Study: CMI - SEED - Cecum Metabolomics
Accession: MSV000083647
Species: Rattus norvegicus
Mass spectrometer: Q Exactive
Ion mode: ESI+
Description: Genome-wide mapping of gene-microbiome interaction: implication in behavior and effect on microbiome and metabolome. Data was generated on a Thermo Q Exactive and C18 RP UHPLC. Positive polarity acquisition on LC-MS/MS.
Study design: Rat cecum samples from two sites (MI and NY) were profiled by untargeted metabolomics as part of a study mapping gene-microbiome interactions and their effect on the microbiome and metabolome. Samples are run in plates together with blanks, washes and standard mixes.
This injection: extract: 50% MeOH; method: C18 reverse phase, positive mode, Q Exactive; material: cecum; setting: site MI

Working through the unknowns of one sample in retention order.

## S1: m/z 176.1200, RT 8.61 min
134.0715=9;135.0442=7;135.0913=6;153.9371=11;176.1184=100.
Best ion formula, uncertain: C10H14N3+.

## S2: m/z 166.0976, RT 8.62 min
59.0608=2;83.0604=34 = C4H7N2+ (C4H5NO lost);83.9298=4;84.0444=2;84.0640=3;84.9377=3;84.9459=5;84.9598=4;95.0491=3;102.9484=4;102.9561=8;107.0604=7 = C6H7N2+ (C2H5NO lost);115.9641=18;116.9718=10;123.0923=3;124.0870=100 = C6H10N3+ (C2H2O lost);125.0710=14 = C6H9N2O+ (C2H3N lost);125.0822=43;125.9641=13;125.9726=8;133.9744=4;142.9669=67;143.9668=3;148.0870=31 = C8H10N3+ (H2O lost);149.0708=10 = C8H9N2O+ (NH3 lost);149.0822=8;150.0663=4;166.0972=77 = C8H12N3O+ precursor.
Likely formula C8H11N3O ([M+H]+, ion C8H12N3O+). Confidence 0.81.

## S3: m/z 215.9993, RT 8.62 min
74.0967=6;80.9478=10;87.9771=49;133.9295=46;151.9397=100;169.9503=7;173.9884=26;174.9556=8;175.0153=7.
Reads as inorganic or metal-containing ion. Confidence 0.80.

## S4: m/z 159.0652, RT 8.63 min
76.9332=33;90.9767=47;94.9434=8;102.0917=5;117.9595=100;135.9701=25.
Reads as inorganic or metal-containing ion. Confidence 0.80.

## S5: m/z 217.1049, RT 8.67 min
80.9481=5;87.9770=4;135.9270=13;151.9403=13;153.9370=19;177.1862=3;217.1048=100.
Reads as inorganic or metal-containing ion. Confidence 0.80.

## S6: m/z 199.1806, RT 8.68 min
69.0092=4;74.0967=100 = C4H12N+;90.9767=16;100.0755=41 = C5H10NO+ (C6H13N lost);115.9643=5;116.9616=7;117.9596=49;127.1365=4;135.9702=21;137.0076=4;199.1799=31 = C11H23N2O+ precursor.
Likely formula C11H22N2O ([M+H]+, ion C11H23N2O+). Likely class: Organic carbonic acids and derivatives. Confidence 0.76.
Possible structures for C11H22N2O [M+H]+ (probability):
  0.49 3-cyclohexyl-1,1-diethylurea, CCN(CC)C(=O)NC1CCCCC1
  0.51 not listed

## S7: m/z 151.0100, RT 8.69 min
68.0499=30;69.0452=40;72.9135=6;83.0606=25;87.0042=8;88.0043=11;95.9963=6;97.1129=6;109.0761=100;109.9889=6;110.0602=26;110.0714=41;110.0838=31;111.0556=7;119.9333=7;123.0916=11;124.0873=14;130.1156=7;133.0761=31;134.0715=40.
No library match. Formula: undetermined.

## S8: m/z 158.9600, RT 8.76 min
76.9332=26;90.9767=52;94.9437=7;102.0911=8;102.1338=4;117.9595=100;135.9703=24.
Reads as inorganic or metal-containing ion. Confidence 0.80.

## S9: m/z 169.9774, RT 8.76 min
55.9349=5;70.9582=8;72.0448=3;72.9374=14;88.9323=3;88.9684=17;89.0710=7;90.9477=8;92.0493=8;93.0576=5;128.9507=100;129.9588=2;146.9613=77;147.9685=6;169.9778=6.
Reads as inorganic or metal-containing ion. Confidence 0.80.

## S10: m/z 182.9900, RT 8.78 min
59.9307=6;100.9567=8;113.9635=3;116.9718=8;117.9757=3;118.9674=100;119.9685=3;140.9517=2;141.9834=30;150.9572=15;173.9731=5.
Reads as inorganic or metal-containing ion. Confidence 0.80.

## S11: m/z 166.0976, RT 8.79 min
59.0607=3;83.0606=30 = C4H7N2+ (C4H5NO lost);84.0445=8 = C4H6NO+ (C4H6N2 lost);84.9378=3;84.9459=7;95.0491=2;102.9483=6;102.9561=7;107.0605=6 = C6H7N2+ (C2H5NO lost);115.9639=23;116.9719=10;119.9512=3;123.0917=3;124.0869=100 = C6H10N3+ (C2H2O lost);125.0712=15 = C6H9N2O+ (C2H3N lost);125.0822=37;125.9640=10;125.9724=10;133.9744=6;142.9670=48;143.9667=2;148.0869=25 = C8H10N3+ (H2O lost);149.0709=6 = C8H9N2O+ (NH3 lost);149.0814=5;150.0661=2;166.0973=68 = C8H12N3O+ precursor.
Likely formula C8H11N3O ([M+H]+, ion C8H12N3O+). Confidence 0.81.

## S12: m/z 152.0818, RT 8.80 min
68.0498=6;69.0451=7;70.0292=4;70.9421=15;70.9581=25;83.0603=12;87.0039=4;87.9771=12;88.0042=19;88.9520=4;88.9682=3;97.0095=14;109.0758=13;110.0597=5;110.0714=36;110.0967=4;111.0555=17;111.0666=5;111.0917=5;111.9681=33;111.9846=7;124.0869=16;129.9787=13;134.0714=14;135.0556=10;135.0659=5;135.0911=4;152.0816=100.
Best ion formula, uncertain: C7H10N3O+.

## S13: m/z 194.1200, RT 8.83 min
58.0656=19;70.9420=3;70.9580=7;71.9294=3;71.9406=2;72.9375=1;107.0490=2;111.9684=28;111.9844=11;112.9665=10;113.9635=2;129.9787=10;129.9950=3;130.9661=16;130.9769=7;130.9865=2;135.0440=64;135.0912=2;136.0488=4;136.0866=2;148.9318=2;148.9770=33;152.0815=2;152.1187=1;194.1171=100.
Likely formula C11H15NO2 ([M+H]+, ion C11H16NO2+).

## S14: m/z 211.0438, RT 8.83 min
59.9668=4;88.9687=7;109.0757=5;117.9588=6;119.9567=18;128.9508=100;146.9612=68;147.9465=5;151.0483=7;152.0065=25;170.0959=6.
Reads as inorganic or metal-containing ion. Confidence 0.80.

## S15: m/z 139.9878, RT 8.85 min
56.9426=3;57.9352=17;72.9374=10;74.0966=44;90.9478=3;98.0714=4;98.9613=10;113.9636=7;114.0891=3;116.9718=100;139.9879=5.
Reads as inorganic or metal-containing ion. Confidence 0.80.

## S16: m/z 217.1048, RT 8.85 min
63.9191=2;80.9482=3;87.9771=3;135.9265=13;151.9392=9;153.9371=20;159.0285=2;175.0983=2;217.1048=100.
Reads as inorganic or metal-containing ion. Confidence 0.80.

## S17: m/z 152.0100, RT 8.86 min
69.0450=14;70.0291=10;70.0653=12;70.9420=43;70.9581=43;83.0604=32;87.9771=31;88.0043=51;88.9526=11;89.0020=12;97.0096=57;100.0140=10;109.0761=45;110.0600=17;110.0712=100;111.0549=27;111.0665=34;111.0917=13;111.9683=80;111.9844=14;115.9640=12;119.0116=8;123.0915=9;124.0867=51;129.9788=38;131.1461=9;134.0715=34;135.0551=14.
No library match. Formula: undetermined. Low-mass fragments fit 70.0291 C3H4NO+.

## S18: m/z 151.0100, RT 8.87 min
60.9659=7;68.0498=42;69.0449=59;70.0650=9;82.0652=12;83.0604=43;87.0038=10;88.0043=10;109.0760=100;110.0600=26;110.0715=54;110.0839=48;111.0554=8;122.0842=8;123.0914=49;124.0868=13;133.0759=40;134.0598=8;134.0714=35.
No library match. Formula: undetermined.

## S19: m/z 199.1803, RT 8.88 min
72.0447=4 = C3H6NO+;74.0967=100 = C4H12N+;76.9329=4;84.0241=4;90.9769=7;100.0757=37 = C5H10NO+ (C6H13N lost);109.8724=3;115.9637=5;117.9596=57;118.9685=4;135.9699=19;158.1542=5 = C9H20NO+ (C2H3N lost);199.1800=31 = C11H23N2O+ precursor.
Likely formula C11H22N2O ([M+H]+, ion C11H23N2O+). Likely class: Organic carbonic acids and derivatives. Confidence 0.76.
Possible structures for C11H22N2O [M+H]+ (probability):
  0.49 3-cyclohexyl-1,1-diethylurea, CCN(CC)C(=O)NC1CCCCC1
  0.51 not listed
